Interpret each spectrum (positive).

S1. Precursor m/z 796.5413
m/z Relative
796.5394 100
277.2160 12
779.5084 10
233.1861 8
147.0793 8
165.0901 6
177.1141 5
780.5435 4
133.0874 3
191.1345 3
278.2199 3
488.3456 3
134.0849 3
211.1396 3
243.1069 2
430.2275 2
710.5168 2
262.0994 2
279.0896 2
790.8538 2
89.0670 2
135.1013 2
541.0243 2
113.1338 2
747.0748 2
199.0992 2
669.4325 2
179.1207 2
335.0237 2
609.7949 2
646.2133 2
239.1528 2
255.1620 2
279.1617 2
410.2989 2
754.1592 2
Ion formula probably C40H78NO14+. A better scan would help confirm this. (p = 0.77). Retention 565 s.
Structure candidates for C40H74O14 [M+NH4]+, most likely first: CCCCCCCCc1ccc(OCCOCCOCCOCCOCCOCCOCCOCCOCCOCCOCCOCCOCCO)cc1: 0.10 | Triton X-100.13, CC(C)(C)CC(C)(C)c1ccc(OCCOCCOCCOCCOCCOCCOCCOCCOCCOCCOCCOCCOCCO)cc1: 0.09 | other: 0.81
Annotated peaks: m/z 796.5394 C40H78NO14+ (precursor) | m/z 779.5084 C40H75O14+ (NH3 lost) | m/z 430.2275 C17H36NO11+ | m/z 335.0237 C11H11O12+ | m/z 277.2160 C18H29O2+ | m/z 243.1069 C8H19O8+ | m/z 147.0793 C10H11O+ | m/z 135.1013 C6H15O3+

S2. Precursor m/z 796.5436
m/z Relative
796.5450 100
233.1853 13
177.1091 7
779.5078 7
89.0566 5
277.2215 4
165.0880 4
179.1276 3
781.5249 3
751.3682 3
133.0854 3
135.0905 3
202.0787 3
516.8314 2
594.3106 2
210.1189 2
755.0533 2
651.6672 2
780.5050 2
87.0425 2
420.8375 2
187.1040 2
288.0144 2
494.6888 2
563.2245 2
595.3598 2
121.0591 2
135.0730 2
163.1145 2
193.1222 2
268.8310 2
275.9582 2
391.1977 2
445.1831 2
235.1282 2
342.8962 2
Ion formula probably C40H78NO14+. A better scan would help confirm this. Retention 565 s.

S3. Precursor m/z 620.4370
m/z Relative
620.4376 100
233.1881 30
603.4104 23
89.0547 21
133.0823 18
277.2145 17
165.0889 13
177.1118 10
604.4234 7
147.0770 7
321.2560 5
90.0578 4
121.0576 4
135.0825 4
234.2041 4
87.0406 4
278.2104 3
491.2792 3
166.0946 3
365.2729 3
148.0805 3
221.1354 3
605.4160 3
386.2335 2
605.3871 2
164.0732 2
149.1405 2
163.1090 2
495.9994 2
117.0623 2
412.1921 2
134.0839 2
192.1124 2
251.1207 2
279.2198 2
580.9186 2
Tentatively CCCCCCCCc1ccc(OCCOCCOCCOCCOCCOCCOCCOCCOCCO)cc1 or a related isomer (C32H58O10, [M+NH4]+). (p = 0.51). Retention 565 s.
Structure candidates for C32H58O10 [M+NH4]+, most likely first: Igepal CA, CC(C)(C)CC(C)(C)c1ccc(OCCOCCOCCOCCOCCOCCOCCOCCOCCO)cc1: 0.21 | CCCCCCCCc1ccc(OCCOCCOCCOCCOCCOCCOCCOCCOCCO)cc1: 0.18 | other: 0.61
Annotated peaks: m/z 620.4376 C32H62NO10+ (precursor) | m/z 603.4104 C32H59O10+ (NH3 lost) | m/z 491.2792 C24H43O10+ | m/z 386.2335 C16H36NO9+ | m/z 321.2560 C24H33+ | m/z 278.2104 C17H28NO2+ | m/z 277.2145 C18H29O2+ | m/z 234.2041 C12H28NO3+ | m/z 221.1354 C10H21O5+ | m/z 177.1118 C8H17O4+

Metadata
Species: Citrus sinensis
Mass spectrometer: maXis 4G
Material: leaf
Extract: ethanol (100%)
Title: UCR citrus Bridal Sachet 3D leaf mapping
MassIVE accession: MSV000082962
